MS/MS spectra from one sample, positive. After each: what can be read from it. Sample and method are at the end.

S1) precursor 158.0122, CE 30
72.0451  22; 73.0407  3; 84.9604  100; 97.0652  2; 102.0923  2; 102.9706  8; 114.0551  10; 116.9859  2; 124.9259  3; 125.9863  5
No annotation. Retention time: 18.8 min.

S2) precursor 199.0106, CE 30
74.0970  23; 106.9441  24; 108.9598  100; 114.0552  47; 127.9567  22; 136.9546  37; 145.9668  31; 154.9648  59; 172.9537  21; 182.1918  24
Unassigned. Retention time: 18.8 min.

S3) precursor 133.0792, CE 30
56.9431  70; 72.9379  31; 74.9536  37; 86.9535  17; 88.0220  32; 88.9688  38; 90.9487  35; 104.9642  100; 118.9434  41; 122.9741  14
Likely inorganic or metal-containing ion. The spectrum may be mixed. Retention time: 18.8 min.

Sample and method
Sample origin: Homo sapiens
Mass spectrometer: Agilent 6545 QTOF
Extract: 80% methanol
Material: breast cancer cells
Genotype: KDM2B knockdown (shKDM2B)
Strain: MDA-MB-231
Sample: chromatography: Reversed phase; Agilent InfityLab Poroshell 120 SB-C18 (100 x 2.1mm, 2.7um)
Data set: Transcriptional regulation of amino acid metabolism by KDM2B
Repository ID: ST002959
